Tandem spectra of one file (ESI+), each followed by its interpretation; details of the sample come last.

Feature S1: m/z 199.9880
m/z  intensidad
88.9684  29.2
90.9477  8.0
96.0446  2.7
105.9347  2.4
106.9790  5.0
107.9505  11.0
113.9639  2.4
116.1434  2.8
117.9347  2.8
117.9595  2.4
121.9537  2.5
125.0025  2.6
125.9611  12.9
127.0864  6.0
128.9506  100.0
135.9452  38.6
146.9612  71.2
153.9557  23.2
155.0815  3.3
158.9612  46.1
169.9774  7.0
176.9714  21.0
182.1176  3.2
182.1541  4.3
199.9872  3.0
Reads as inorganic or metal-containing ion. Estimated probability 0.80. Eluted at 2.1 min.

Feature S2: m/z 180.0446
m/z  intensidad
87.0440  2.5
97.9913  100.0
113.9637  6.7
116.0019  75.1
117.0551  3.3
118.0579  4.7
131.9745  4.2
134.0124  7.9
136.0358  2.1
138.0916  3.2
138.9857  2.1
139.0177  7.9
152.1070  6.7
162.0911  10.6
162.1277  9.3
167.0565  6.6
Probably not a sample metabolite as such: calcium adduct ion, CaC6H10N3O+. Estimated probability 0.79. Eluted at 2.1 min.

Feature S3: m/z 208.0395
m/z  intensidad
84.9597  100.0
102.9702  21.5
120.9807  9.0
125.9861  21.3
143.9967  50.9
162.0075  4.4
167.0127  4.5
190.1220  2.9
Probably not a sample metabolite as such: calcium adduct ion, CaC7H10N3O2+. Estimated probability 0.80. Eluted at 2.1 min.

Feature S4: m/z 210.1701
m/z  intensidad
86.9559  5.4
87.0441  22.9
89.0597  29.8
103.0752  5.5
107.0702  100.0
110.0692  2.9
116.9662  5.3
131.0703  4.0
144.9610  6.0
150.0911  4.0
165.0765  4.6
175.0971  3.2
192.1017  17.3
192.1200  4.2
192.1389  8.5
Assigned ions: 107.0702 C4H11O3+, 89.0597 C4H9O2+, 87.0441 C4H7O2+. Ion formula probably C9H24NO4+. Estimated probability 0.68. Eluted at 2.1 min.

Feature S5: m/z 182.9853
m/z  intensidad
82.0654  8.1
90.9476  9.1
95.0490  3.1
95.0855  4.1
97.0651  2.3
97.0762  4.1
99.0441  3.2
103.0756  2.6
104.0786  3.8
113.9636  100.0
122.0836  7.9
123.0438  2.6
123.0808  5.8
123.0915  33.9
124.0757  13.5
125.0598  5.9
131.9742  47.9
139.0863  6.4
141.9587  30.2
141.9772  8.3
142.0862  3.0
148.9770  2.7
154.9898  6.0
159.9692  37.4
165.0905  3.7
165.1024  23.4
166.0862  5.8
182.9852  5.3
Probably not a sample metabolite as such: iron adduct ion, FeC5H7N2O2+. A better scan would help confirm this. Estimated probability 0.89. Eluted at 2.2 min.

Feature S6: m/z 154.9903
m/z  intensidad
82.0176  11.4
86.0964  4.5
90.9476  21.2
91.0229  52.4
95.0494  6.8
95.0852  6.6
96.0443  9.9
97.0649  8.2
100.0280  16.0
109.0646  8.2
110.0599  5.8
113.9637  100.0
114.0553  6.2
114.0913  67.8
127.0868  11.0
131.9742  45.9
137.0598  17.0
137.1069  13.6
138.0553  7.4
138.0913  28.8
Probably not a sample metabolite as such: iron adduct ion, FeC4H7N2O+. A better scan would help confirm this. Estimated probability 0.84. Eluted at 2.2 min.

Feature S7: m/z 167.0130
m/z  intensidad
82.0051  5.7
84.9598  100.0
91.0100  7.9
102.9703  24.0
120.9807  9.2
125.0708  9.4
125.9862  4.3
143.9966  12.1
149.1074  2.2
Reads as inorganic or metal-containing ion. Estimated probability 0.80. Eluted at 2.2 min.

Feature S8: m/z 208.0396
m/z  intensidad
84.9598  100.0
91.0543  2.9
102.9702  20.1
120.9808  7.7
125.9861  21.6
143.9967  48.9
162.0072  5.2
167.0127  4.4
Probably not a sample metabolite as such: calcium adduct ion, CaC7H10N3O2+. Estimated probability 0.80. Eluted at 2.2 min.

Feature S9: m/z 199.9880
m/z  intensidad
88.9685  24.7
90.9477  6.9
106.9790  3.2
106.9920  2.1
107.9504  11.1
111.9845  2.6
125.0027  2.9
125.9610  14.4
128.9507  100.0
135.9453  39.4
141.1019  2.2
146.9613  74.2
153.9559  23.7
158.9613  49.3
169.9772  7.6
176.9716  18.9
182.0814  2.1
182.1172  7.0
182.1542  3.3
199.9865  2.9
Reads as inorganic or metal-containing ion. Estimated probability 0.80. Eluted at 2.2 min.

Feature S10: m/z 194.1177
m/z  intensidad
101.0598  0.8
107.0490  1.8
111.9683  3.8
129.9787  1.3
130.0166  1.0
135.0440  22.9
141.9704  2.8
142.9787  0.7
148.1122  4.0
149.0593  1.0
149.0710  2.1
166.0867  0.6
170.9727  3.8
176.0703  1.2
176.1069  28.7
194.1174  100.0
Losses from the precursor: H2O to 176.1069, CH2O2 to 148.1122, C3H9N to 135.0440. Fragments: 176.1069 C11H14NO+, 148.1122 C10H14N+, 135.0440 C8H7O2+. Ion C11H16NO2+, likely [M+H]+ of C11H15NO2; structure open. Estimated probability 0.83. Eluted at 2.3 min.
Possible structures for C11H15NO2 [M+H]+ (probability): 2-phenyl-2-(propylamino)acetic acid, CCCNC(C(=O)O)c1ccccc1: 0.13; 2-phenyl-2-(trimethylazaniumyl)acetate, C[N+](C)(C)C(C(=O)[O-])c1ccccc1: 0.07; other: 0.80

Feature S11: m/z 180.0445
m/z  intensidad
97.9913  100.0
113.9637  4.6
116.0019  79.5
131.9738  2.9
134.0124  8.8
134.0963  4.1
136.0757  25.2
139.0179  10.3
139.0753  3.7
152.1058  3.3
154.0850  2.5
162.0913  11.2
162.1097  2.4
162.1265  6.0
Probably not a sample metabolite as such: calcium adduct ion, CaC6H10N3O+. Estimated probability 0.90. Eluted at 2.3 min.

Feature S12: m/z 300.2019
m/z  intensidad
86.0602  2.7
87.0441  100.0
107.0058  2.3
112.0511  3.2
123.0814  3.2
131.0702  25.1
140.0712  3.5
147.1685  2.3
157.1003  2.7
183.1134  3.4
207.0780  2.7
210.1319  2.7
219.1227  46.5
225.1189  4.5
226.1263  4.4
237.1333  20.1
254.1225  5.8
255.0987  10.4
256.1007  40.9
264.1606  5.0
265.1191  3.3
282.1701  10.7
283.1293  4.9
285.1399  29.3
[M+NH4]+ of C12H26O7; a weak lead is Hexaethylene glycol, OCCOCCOCCOCCOCCOCCO or something close to it. Likely class: Organooxygen compounds. A better scan would help confirm this. Estimated probability 0.53. Eluted at 2.3 min.
Possible structures for C12H26O7 [M+NH4]+ (probability): Hexaethylene glycol, OCCOCCOCCOCCOCCOCCO: 0.47; CC(O)OCCOCCOCCOCCOCCO: 0.11; other: 0.42

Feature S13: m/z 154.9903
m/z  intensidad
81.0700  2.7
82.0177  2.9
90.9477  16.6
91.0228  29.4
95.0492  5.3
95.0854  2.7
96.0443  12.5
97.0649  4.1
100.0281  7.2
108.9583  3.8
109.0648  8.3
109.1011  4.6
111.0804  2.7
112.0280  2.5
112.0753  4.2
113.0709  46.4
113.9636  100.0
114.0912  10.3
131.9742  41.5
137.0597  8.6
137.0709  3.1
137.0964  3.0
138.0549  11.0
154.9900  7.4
Reads as inorganic or metal-containing ion. Estimated probability 0.80. Eluted at 2.3 min.

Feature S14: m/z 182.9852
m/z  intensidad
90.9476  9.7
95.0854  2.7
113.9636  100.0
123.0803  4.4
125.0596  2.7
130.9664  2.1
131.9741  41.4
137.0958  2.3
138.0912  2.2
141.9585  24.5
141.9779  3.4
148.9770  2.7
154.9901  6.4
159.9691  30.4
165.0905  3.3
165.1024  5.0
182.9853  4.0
Probably not a sample metabolite as such: iron adduct ion, FeC5H7N2O2+. A better scan would help confirm this. Estimated probability 0.92. Eluted at 2.3 min.

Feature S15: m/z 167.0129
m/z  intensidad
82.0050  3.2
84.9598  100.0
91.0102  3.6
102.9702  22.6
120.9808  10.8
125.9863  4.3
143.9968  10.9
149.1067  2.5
Reads as inorganic or metal-containing ion. Estimated probability 0.80. Eluted at 2.3 min.

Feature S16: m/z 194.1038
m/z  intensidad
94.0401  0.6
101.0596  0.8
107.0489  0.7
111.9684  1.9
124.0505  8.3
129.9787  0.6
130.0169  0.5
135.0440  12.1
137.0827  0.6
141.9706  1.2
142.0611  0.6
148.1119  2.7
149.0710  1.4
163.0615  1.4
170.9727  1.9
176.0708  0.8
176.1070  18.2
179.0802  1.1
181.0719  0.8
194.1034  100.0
Ion formula probably C8H12N5O+. This spectrum alone may not be enough to confirm it. Eluted at 2.3 min.

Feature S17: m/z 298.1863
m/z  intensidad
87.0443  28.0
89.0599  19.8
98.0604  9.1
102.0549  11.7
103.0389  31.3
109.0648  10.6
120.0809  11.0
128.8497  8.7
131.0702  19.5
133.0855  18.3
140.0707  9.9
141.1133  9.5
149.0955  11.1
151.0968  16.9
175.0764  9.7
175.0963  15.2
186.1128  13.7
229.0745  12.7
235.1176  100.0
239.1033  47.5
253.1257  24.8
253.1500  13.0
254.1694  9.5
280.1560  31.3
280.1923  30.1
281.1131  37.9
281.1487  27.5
Ion C12H28NO7+, likely [M+NH4]+ of C12H24O7; structure open. A better scan would help confirm this. Estimated probability 0.74. Eluted at 2.3 min.
Possible structures for C12H24O7 [M+NH4]+ (probability): CCOC(=O)COCCOCCOCCOCCO: 0.21; other: 0.79

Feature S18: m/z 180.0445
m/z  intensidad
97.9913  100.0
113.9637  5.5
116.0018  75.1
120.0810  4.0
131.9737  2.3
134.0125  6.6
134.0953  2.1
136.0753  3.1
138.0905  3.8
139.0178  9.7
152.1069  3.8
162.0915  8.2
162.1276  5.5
Probably not a sample metabolite as such: calcium adduct ion, CaC6H10N3O+. Estimated probability 0.90. Eluted at 2.4 min.

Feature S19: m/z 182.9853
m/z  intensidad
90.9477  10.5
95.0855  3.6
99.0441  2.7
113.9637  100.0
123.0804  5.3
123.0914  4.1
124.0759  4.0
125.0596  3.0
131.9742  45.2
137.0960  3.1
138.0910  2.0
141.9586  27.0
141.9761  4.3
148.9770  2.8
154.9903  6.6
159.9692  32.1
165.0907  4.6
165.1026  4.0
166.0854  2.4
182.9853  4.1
Probably not a sample metabolite as such: iron adduct ion, FeC5H7N2O2+. A better scan would help confirm this. Estimated probability 0.92. Eluted at 2.4 min.

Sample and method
Source given for the study: environmental samples
Instrument: Q Exactive
Preparation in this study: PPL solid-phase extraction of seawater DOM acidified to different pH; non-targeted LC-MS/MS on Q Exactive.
Extract: PPL solid-phase extraction at pH 4
Treatment: sample pH 4 before extraction
Setting: coastal pier, seawater
Material: seawater dissolved organic matter
Title: Non-targted LC-MS/MS of SIO Pier DOM samples pH-opti
